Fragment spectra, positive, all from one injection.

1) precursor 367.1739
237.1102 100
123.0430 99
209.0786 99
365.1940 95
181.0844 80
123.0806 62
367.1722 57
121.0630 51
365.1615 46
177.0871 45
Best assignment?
No confident match or formula. RT 6.3 min.

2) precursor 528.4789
528.4793 100 precursor
309.2791 33 C20H37O2+
246.2232 11 C17H28N+
209.0797 8
526.4623 8
310.2829 7
123.0416 5
267.1176 4
525.3318 3
195.0989 3
Best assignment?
Ion formula probably C35H62NO2+. Confidence 0.60. RT 6.3 min.

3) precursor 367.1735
237.1104 100 C11H18NaO4+
123.0435 80
209.0798 71
121.0650 65 C8H9O+
179.0676 49 C8H12NaO3+
181.0855 41 C10H13O3+
183.0676 37
109.1015 36 C8H13+
284.2961 34
277.1458 32
Best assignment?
Ion formula probably C17H28NaO7+. Confidence 0.55. RT 6.3 min.

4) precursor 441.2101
123.0424 100
237.1128 86 C13H17O4+
251.1233 66
181.0832 60 C8H14NaO3+
255.1205 50 C11H20NaO5+
295.1528 49 C14H24NaO5+
137.0583 48 C6H10NaO2+
209.0805 46 C11H13O4+
179.0694 46
121.0629 45 C6H10NaO+
Which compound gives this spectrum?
Ion C20H34NaO9+, likely [M+Na]+ of C20H34O9; structure open. A better scan would help confirm this. Confidence 0.81. RT 6.3 min.

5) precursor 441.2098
161.0591 100 C10H9O2+
123.0414 92
181.0832 89 C8H14NaO3+
181.0499 73 C9H9O4+
207.0659 68 C11H11O4+
163.0751 62 C10H11O2+
209.0786 57 C9H14NaO4+
237.1089 53
135.0809 51 C9H11O+
133.0631 51 C7H10NaO+
Identity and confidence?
Ion C20H34NaO9+, likely [M+Na]+ of C20H34O9; structure open. A better scan would help confirm this. Confidence 0.76. RT 6.4 min.

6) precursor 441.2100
123.0435 100
237.1096 73 C11H18NaO4+
121.0643 60 C8H9O+
137.0567 60 C6H10NaO2+
251.1256 56 C12H20NaO4+
193.0835 52 C9H14NaO3+
179.0690 51 C8H12NaO3+
181.0855 50 C10H13O3+
197.0774 49
209.0819 47 C11H13O4+
Best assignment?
Ion C20H34NaO9+, likely [M+Na]+ of C20H34O9; structure open. A better scan would help confirm this. Confidence 0.81. RT 6.5 min.

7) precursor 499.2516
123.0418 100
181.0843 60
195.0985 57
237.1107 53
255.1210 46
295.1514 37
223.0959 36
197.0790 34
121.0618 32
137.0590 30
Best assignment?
No annotation. RT 6.5 min.

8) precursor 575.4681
277.2171 100 C18H29O2+
109.1006 61 C8H13+
295.2273 51 C18H31O3+
95.0861 47 C7H11+
135.1169 46 C10H15+
263.2394 45
125.0965 40 C8H13O+
123.0409 39
147.1173 39 C11H15+
133.1014 38 C10H13+
What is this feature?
Ion formula probably C36H63O5+. Confidence 0.78. RT 6.5 min.

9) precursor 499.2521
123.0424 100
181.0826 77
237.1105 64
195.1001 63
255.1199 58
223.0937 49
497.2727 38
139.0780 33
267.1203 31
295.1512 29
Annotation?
Unassigned. RT 6.6 min.

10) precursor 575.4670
277.2168 100 C18H29O2+
295.2279 49 C18H31O3+
147.1177 45 C11H15+
135.1171 45 C10H15+
133.1021 36 C10H13+
263.2383 35 C18H31O+
109.1020 34 C8H13+
149.1332 34 C11H17+
123.1165 32 C9H15+
161.1322 32 C12H17+
What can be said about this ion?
Ion formula probably C36H63O5+. A better scan would help confirm this. Confidence 0.76. RT 6.6 min.

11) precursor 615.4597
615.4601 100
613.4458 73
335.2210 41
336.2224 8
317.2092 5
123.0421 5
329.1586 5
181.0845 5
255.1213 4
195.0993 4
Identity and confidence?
Ion formula probably C36H64NaO6+. RT 6.6 min.

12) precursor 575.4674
277.2180 100
295.2276 41 C18H31O3+
147.1172 34 C11H15+
95.0862 28 C7H11+
121.1018 25 C9H13+
81.0702 25 C6H9+
165.1280 24 C11H17O+
135.1165 24 C10H15+
123.1175 24 C9H15+
109.1013 23 C8H13+
Identity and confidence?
Ion formula probably C36H63O5+. A better scan would help confirm this. Confidence 0.76. RT 6.6 min.

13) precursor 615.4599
615.4610 100 precursor
335.2198 40 C18H32NaO4+
613.4439 25
317.2091 14 C18H30NaO3+
181.0835 11 C8H14NaO3+
123.0421 8
137.0575 8 C6H10NaO2+
336.2252 8
195.0994 6 C9H16NaO3+
235.1288 6
Annotation?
Ion formula probably C36H64NaO6+. Confidence 0.79. RT 6.6 min.

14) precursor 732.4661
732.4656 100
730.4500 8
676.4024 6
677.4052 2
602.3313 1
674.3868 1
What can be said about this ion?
Ranked ion formulas (unconfirmed): C39H67NNaO10+ (83% of fragment height). Precursor loses C4H8 to 676.4024. RT 6.6 min.

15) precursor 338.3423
256.2633 100 C16H34NO+ (C6H10 lost)
338.3436 19 precursor
209.0772 14
257.2685 11
95.0852 8 C7H11+
109.1015 5 C8H13+
97.1027 5
128.1086 5
135.1177 5 C10H15+
165.0887 5
Annotation?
Ion C22H44NO+, likely [M+H]+ of C22H43NO; structure open. A better scan would help confirm this. Confidence 0.93. RT 6.7 min.

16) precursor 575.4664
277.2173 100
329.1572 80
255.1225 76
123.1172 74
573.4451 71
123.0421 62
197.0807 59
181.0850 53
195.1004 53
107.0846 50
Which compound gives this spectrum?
Ion formula probably C36H63O5+. A better scan would help confirm this. RT 6.7 min.

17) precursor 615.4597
615.4584 100 precursor
613.4421 60
335.2189 25 C18H32NaO4+
123.0422 23
181.0841 22 C8H14NaO3+
137.0574 21 C6H10NaO2+
313.1620 20 C14H26NaO6+
333.2045 17 C18H30NaO4+
237.1090 16 C11H18NaO4+
329.1578 16
Which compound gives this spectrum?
Ion formula probably C36H64NaO6+. A better scan would help confirm this. Confidence 0.85. RT 6.7 min.

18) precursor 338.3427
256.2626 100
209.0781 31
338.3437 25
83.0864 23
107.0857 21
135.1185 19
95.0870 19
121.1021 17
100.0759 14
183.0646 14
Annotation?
Composition C22H44NO+; not identified further. A better scan would help confirm this. RT 6.8 min.

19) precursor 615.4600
615.4606 100 precursor
335.2198 13 C18H32NaO4+
336.2217 3
221.1150 3 C11H18NaO3+
123.0414 2
317.2092 2 C18H30NaO3+
613.4464 1
329.1573 1
137.0580 1 C6H10NaO2+
313.1622 1 C14H26NaO6+
Annotation?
Ion formula probably C36H64NaO6+. Confidence 0.87. RT 6.8 min.

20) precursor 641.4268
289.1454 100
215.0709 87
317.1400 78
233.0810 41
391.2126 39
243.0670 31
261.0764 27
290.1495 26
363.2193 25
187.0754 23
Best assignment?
Ion formula probably C35H61O10+. Another ion of the same compound would help confirm this. RT 6.8 min.

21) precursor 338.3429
135.1165 100 C10H15+
338.3430 94 precursor
97.1013 74 C7H13+
83.0865 71 C6H11+
149.1334 66 C11H17+
121.1015 61 C9H13+
107.0866 58 C8H11+
95.0859 55 C7H11+
111.0813 53 C7H11O+
303.3059 52 C22H39+ (H2O + NH3 lost)
Best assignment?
Ion C22H44NO+, likely [M+H]+ of C22H43NO; structure open. Likely class: Fatty Acyls. Confidence 0.97. RT 6.8 min.

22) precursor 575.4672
277.2179 100 C18H29O2+
133.1013 39 C10H13+
95.0861 38 C7H11+
149.1333 31 C11H17+
111.0805 31 C7H11O+
121.1019 30 C9H13+
123.0432 29
165.1293 28
147.1167 28 C11H15+
135.1166 27 C10H15+
What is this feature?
Ion formula probably C36H63O5+. Confidence 0.55. RT 6.8 min.

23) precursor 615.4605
335.2203 100 C18H32NaO4+
615.4601 92 precursor
123.0419 47
195.0989 34 C9H16NaO3+
181.0820 29
336.2227 28
329.1597 22
255.1189 21
313.1640 20
137.0582 20 C6H10NaO2+
Which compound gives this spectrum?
Ion formula probably C36H64NaO6+. Confidence 0.80. RT 6.8 min.

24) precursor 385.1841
255.1209 100 C11H20NaO5+
183.0638 65 C7H12NaO4+
123.0423 62
181.0845 36 C8H14NaO3+
121.0621 32 C6H10NaO+
179.0692 27
137.0563 23
164.0812 22
179.1033 20
197.0777 19
Annotation?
Ion formula probably C17H30NaO8+. Confidence 0.60. RT 6.9 min.

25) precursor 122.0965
122.0967 100 precursor
106.0651 29 C7H8N+ (CH4 lost)
107.0728 29 C7H9N+•
79.0563 14
120.0791 11
105.0437 10
77.0393 6 C6H5+ (C2H7N lost)
108.0774 4
78.0439 3
What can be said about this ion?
Ion C8H12N+, likely [M+H]+ of C8H11N; structure open. A better scan would help confirm this. Confidence 0.83. RT 6.9 min.
Candidates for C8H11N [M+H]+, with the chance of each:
  2,4,6-Trimethylpyridine, Cc1cc(C)nc(C)c1: 0.17
  3,5-Xylidine, Cc1cc(C)cc(N)c1: 0.03
  2,3-Xylidine, Cc1cccc(N)c1C: 0.03
  2,4-Dimethylaniline, Cc1ccc(N)c(C)c1: 0.03
  something else: 0.74

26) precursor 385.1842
255.1208 100 C11H20NaO5+
123.0416 70
183.0637 65 C7H12NaO4+
137.0561 35
121.0618 34 C6H10NaO+
237.1124 32
181.0842 32 C8H14NaO3+
179.0682 29 C8H12NaO3+
197.0798 25
123.0796 22
Identity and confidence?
Ion formula probably C17H30NaO8+. Confidence 0.60. RT 6.9 min.

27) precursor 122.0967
122.0966 100 precursor
106.0658 22 C7H8N+ (CH4 lost)
107.0733 16 C7H9N+•
79.0554 12
120.0813 11
105.0447 8
77.0399 4
81.0690 3 C6H9+ (C2H3N lost)
80.0588 3
108.0740 3
What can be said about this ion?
Ion C8H12N+, likely [M+H]+ of C8H11N; structure open. A better scan would help confirm this. Confidence 0.93. RT 6.9 min.
Candidates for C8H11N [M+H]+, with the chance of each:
  2,4,6-Trimethylpyridine, Cc1cc(C)nc(C)c1: 0.35
  2,3,6-trimethylpyridine, Cc1ccc(C)c(C)n1: 0.04
  something else: 0.61

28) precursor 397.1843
209.0804 100 C11H13O4+
123.0422 89
397.1831 62 precursor
237.1093 54 C11H18NaO4+
193.0829 34 C9H14NaO3+
179.0688 34 C8H12NaO3+
121.1018 32 C9H13+
179.1060 27 C11H15O2+
197.0806 27 C10H13O4+
137.0571 27 C6H10NaO2+
Annotation?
Ion formula probably C18H30NaO8+. Confidence 0.53. RT 6.9 min.

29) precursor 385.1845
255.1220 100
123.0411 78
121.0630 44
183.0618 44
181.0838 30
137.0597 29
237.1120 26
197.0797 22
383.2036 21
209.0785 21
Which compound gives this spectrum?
Unassigned. RT 6.9 min.

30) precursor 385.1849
255.1212 100 C11H20NaO5+
123.0423 47
183.0631 44 C7H12NaO4+
181.0843 35 C8H14NaO3+
121.0616 34
137.0574 33 C6H10NaO2+
223.0945 20 C10H16NaO4+
197.0781 20 C8H14NaO4+
193.0840 14 C9H14NaO3+
195.0972 14
Annotation?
Ion formula probably C17H30NaO8+. Confidence 0.60. RT 7.0 min.

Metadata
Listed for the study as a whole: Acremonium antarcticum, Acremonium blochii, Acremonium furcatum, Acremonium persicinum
Acquired on: impact HD
Preparation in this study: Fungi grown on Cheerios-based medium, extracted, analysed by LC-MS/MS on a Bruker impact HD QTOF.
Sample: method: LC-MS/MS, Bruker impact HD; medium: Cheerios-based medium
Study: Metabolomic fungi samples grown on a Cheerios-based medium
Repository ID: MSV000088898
